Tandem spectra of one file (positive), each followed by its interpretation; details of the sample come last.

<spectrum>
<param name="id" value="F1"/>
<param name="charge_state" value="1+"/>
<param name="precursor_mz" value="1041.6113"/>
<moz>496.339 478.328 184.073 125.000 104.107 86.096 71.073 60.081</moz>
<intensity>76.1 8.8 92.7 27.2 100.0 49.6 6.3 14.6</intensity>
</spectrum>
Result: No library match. Formula: undetermined. Fragments with one fitting formula: 104.107 C5H14NO+, 86.096 C5H12N+, 60.081 C3H10N+. Eluted at 7.6 min.

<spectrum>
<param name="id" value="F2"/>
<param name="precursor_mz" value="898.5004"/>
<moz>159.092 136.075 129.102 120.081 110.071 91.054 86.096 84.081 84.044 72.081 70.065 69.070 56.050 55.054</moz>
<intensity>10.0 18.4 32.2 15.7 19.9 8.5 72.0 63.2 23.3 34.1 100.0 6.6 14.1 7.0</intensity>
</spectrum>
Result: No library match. Formula: undetermined. Fragments with one fitting formula: 159.092 C10H11N2+, 136.075 C8H10NO+, 129.102 C6H13N2O+, 120.081 C8H10N+, 110.071 C5H8N3+, 91.054 C7H7+, 86.096 C5H12N+, 84.081 C5H10N+, 84.044 C4H6NO+, 72.081 C4H10N+, 70.065 C4H8N+, 69.070 C5H9+, 56.050 C3H6N+, 55.054 C4H7+. Eluted at 5.6 min.

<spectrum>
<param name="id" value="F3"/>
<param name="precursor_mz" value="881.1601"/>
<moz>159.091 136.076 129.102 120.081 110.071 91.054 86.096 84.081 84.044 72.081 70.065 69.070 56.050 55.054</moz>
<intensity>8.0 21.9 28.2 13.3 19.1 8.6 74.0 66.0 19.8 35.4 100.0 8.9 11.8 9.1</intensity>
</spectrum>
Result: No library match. Formula: undetermined. Fragments with one fitting formula: 159.091 C10H11N2+, 136.076 C8H10NO+, 129.102 C6H13N2O+, 120.081 C8H10N+, 110.071 C5H8N3+, 91.054 C7H7+, 86.096 C5H12N+, 84.081 C5H10N+, 84.044 C4H6NO+, 72.081 C4H10N+, 70.065 C4H8N+, 69.070 C5H9+, 56.050 C3H6N+, 55.054 C4H7+. Eluted at 5.6 min.

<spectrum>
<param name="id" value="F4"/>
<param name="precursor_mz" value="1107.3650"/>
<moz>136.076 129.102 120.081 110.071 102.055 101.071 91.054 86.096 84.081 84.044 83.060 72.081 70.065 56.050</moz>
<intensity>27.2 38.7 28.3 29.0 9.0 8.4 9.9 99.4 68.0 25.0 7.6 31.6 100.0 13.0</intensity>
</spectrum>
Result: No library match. Formula: undetermined. Fragments with one fitting formula: 136.076 C8H10NO+, 129.102 C6H13N2O+, 120.081 C8H10N+, 110.071 C5H8N3+, 102.055 C4H8NO2+, 91.054 C7H7+, 86.096 C5H12N+, 84.081 C5H10N+, 84.044 C4H6NO+, 83.060 C4H7N2+, 72.081 C4H10N+, 70.065 C4H8N+, 56.050 C3H6N+. Eluted at 5.6 min.

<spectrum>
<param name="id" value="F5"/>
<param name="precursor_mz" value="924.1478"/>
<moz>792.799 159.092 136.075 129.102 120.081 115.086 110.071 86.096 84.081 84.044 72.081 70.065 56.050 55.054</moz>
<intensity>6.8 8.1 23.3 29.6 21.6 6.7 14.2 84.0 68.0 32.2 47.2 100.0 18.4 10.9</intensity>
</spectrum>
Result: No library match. Formula: undetermined. Fragments with one fitting formula: 159.092 C10H11N2+, 136.075 C8H10NO+, 129.102 C6H13N2O+, 120.081 C8H10N+, 115.086 C5H11N2O+, 110.071 C5H8N3+, 86.096 C5H12N+, 84.081 C5H10N+, 84.044 C4H6NO+, 72.081 C4H10N+, 70.065 C4H8N+, 56.050 C3H6N+, 55.054 C4H7+. Eluted at 5.8 min.

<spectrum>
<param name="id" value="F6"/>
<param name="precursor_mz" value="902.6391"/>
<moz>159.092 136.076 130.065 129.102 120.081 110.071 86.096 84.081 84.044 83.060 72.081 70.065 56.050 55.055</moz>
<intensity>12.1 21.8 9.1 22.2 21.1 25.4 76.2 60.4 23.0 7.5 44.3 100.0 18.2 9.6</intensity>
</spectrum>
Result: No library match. Formula: undetermined. Fragments with one fitting formula: 159.092 C10H11N2+, 136.076 C8H10NO+, 130.065 C9H8N+, 129.102 C6H13N2O+, 120.081 C8H10N+, 110.071 C5H8N3+, 86.096 C5H12N+, 84.081 C5H10N+, 84.044 C4H6NO+, 83.060 C4H7N2+, 72.081 C4H10N+, 70.065 C4H8N+, 56.050 C3H6N+, 55.055 C4H7+. Eluted at 5.7 min.

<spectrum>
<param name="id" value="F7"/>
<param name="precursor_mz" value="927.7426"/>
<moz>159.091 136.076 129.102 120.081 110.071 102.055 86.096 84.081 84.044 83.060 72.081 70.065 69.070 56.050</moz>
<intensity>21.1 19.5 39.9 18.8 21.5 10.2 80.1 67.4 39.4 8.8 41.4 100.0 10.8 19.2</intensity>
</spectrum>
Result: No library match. Formula: undetermined. Fragments with one fitting formula: 159.091 C10H11N2+, 136.076 C8H10NO+, 129.102 C6H13N2O+, 120.081 C8H10N+, 110.071 C5H8N3+, 102.055 C4H8NO2+, 86.096 C5H12N+, 84.081 C5H10N+, 84.044 C4H6NO+, 83.060 C4H7N2+, 72.081 C4H10N+, 70.065 C4H8N+, 69.070 C5H9+, 56.050 C3H6N+. Eluted at 5.6 min.

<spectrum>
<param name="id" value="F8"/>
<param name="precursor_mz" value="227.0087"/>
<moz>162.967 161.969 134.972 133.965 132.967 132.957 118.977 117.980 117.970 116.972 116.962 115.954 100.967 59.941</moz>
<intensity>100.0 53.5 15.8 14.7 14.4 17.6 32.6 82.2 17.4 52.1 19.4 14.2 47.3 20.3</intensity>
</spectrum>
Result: Likely inorganic or metal-containing ion. Confidence 0.80. Eluted at 6.6 min.

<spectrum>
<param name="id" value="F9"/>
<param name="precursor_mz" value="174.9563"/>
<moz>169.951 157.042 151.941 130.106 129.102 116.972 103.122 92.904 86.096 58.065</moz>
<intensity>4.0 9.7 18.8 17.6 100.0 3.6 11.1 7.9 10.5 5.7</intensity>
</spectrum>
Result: Likely inorganic or metal-containing ion. A better scan would help confirm this. Confidence 0.75. Eluted at 5.9 min.

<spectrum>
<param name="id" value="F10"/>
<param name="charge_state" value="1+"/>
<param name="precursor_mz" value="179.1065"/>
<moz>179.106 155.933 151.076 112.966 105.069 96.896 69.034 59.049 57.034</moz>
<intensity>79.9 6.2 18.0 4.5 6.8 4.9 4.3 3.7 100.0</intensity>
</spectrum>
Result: Ion C11H15O2+, likely [M+H]+ of C11H14O2; structure open. Confidence 0.87. Eluted at 6.3 min.
Peak assignments: 57.034 C3H5O+ | 69.034 C4H5O+ | 105.069 C8H9+ (loss of C3H6O2) | 151.076 C9H11O2+ (loss of C2H4) | 179.106 C11H15O2+ (precursor)

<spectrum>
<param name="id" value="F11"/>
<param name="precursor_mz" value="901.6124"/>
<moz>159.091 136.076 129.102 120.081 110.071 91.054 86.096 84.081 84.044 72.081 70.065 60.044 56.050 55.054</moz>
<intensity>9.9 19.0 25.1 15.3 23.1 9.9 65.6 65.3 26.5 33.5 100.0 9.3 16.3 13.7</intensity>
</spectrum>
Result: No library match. Formula: undetermined. Fragments with one fitting formula: 159.091 C10H11N2+, 136.076 C8H10NO+, 129.102 C6H13N2O+, 120.081 C8H10N+, 110.071 C5H8N3+, 91.054 C7H7+, 86.096 C5H12N+, 84.081 C5H10N+, 84.044 C4H6NO+, 72.081 C4H10N+, 70.065 C4H8N+, 60.044 C2H6NO+, 56.050 C3H6N+, 55.054 C4H7+. Eluted at 5.7 min.

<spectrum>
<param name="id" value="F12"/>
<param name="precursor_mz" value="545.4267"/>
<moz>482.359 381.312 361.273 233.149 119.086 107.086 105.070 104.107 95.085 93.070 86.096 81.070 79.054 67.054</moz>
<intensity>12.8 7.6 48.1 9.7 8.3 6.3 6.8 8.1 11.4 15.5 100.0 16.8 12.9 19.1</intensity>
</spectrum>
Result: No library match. Formula: undetermined. Fragments with one fitting formula: 119.086 C9H11+, 107.086 C8H11+, 105.070 C8H9+, 104.107 C5H14NO+, 95.085 C7H11+, 93.070 C7H9+, 86.096 C5H12N+, 81.070 C6H9+, 79.054 C6H7+, 67.054 C5H7+. Eluted at 7.7 min.

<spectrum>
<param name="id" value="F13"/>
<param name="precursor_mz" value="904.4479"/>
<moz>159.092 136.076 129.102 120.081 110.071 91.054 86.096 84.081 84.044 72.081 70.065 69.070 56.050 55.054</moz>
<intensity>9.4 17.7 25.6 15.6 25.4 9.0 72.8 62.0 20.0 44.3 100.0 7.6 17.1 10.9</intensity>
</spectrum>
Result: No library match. Formula: undetermined. Fragments with one fitting formula: 159.092 C10H11N2+, 136.076 C8H10NO+, 129.102 C6H13N2O+, 120.081 C8H10N+, 110.071 C5H8N3+, 91.054 C7H7+, 86.096 C5H12N+, 84.081 C5H10N+, 84.044 C4H6NO+, 72.081 C4H10N+, 70.065 C4H8N+, 69.070 C5H9+, 56.050 C3H6N+, 55.054 C4H7+. Eluted at 5.6 min.

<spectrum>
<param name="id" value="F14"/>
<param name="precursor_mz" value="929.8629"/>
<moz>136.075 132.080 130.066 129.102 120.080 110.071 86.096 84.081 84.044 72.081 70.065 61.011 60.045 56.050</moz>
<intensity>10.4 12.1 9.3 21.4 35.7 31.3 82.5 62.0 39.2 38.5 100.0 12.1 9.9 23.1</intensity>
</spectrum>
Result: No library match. Formula: undetermined. Fragments with one fitting formula: 136.075 C8H10NO+, 132.080 C9H10N+, 129.102 C6H13N2O+, 120.080 C8H10N+, 110.071 C5H8N3+, 86.096 C5H12N+, 84.081 C5H10N+, 84.044 C4H6NO+, 72.081 C4H10N+, 70.065 C4H8N+, 60.045 C2H6NO+, 56.050 C3H6N+. Eluted at 5.6 min.

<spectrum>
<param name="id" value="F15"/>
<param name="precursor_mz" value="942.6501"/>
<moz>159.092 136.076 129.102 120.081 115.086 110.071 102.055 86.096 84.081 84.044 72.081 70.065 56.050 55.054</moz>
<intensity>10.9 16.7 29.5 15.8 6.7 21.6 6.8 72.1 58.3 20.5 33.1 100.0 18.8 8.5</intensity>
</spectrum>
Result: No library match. Formula: undetermined. Fragments with one fitting formula: 159.092 C10H11N2+, 136.076 C8H10NO+, 129.102 C6H13N2O+, 120.081 C8H10N+, 115.086 C5H11N2O+, 110.071 C5H8N3+, 102.055 C4H8NO2+, 86.096 C5H12N+, 84.081 C5H10N+, 84.044 C4H6NO+, 72.081 C4H10N+, 70.065 C4H8N+, 56.050 C3H6N+, 55.054 C4H7+. Eluted at 5.6 min.

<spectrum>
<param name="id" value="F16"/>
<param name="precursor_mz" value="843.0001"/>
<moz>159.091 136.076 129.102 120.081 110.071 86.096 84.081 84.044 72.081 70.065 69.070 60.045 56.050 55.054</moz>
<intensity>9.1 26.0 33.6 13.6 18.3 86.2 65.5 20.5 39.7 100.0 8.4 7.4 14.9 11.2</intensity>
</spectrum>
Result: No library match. Formula: undetermined. Fragments with one fitting formula: 159.091 C10H11N2+, 136.076 C8H10NO+, 129.102 C6H13N2O+, 120.081 C8H10N+, 110.071 C5H8N3+, 86.096 C5H12N+, 84.081 C5H10N+, 84.044 C4H6NO+, 72.081 C4H10N+, 70.065 C4H8N+, 69.070 C5H9+, 60.045 C2H6NO+, 56.050 C3H6N+, 55.054 C4H7+. Eluted at 5.6 min.

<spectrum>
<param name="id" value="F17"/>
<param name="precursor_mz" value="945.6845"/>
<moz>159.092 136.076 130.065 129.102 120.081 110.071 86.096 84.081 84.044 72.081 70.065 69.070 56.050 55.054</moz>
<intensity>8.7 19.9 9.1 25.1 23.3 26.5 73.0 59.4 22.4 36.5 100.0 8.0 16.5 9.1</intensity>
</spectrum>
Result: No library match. Formula: undetermined. Fragments with one fitting formula: 159.092 C10H11N2+, 136.076 C8H10NO+, 130.065 C9H8N+, 129.102 C6H13N2O+, 120.081 C8H10N+, 110.071 C5H8N3+, 86.096 C5H12N+, 84.081 C5H10N+, 84.044 C4H6NO+, 72.081 C4H10N+, 70.065 C4H8N+, 69.070 C5H9+, 56.050 C3H6N+, 55.054 C4H7+. Eluted at 5.6 min.

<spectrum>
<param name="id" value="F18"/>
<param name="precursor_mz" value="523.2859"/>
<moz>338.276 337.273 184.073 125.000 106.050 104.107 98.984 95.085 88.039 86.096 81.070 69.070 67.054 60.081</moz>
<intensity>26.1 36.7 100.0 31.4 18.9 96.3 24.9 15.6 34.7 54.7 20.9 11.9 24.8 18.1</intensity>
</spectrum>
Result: Probably LPS 18:2, C24H44NO9P, as [M+H]+. The selected precursor is its M+1 isotope peak. Confidence 0.71. Eluted at 7.9 min.

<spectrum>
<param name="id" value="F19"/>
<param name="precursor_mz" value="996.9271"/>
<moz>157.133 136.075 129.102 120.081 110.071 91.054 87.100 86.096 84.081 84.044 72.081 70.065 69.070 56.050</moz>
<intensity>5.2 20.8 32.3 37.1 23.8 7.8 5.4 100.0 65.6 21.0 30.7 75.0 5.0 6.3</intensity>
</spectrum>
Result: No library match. Formula: undetermined. Fragments with one fitting formula: 136.075 C8H10NO+, 129.102 C6H13N2O+, 120.081 C8H10N+, 110.071 C5H8N3+, 91.054 C7H7+, 86.096 C5H12N+, 84.081 C5H10N+, 84.044 C4H6NO+, 72.081 C4H10N+, 70.065 C4H8N+, 56.050 C3H6N+. Eluted at 5.7 min.

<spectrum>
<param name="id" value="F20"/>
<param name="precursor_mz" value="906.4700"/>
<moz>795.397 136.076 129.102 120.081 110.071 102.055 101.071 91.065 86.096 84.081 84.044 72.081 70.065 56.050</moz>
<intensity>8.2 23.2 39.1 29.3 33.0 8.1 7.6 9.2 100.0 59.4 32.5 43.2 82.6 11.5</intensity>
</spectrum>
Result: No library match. Formula: undetermined. Fragments with one fitting formula: 136.076 C8H10NO+, 129.102 C6H13N2O+, 120.081 C8H10N+, 110.071 C5H8N3+, 102.055 C4H8NO2+, 101.071 C4H9N2O+, 86.096 C5H12N+, 84.081 C5H10N+, 84.044 C4H6NO+, 72.081 C4H10N+, 70.065 C4H8N+, 56.050 C3H6N+. Eluted at 5.8 min.

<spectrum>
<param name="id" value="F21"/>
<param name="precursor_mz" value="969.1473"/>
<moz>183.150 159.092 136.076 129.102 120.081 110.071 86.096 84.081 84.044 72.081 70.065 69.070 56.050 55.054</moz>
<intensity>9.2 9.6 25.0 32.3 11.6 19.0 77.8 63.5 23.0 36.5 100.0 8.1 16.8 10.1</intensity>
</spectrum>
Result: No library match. Formula: undetermined. Fragments with one fitting formula: 159.092 C10H11N2+, 136.076 C8H10NO+, 129.102 C6H13N2O+, 120.081 C8H10N+, 110.071 C5H8N3+, 86.096 C5H12N+, 84.081 C5H10N+, 84.044 C4H6NO+, 72.081 C4H10N+, 70.065 C4H8N+, 69.070 C5H9+, 56.050 C3H6N+, 55.054 C4H7+. Eluted at 5.6 min.

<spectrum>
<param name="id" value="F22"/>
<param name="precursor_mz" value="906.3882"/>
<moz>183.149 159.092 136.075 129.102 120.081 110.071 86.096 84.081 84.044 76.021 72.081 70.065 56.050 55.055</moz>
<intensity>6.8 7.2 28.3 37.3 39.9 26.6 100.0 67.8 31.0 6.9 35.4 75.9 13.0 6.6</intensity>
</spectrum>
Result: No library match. Formula: undetermined. Fragments with one fitting formula: 159.092 C10H11N2+, 136.075 C8H10NO+, 129.102 C6H13N2O+, 120.081 C8H10N+, 110.071 C5H8N3+, 86.096 C5H12N+, 84.081 C5H10N+, 84.044 C4H6NO+, 72.081 C4H10N+, 70.065 C4H8N+, 56.050 C3H6N+, 55.055 C4H7+. Eluted at 5.7 min.

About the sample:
Organism or sample type: Mus musculus
Acquired on: Q Exactive
Extract: 70% methanol
Genotype: Baat knockout
Material: kidney
Dataset: BAAT knockout mouse metabolome
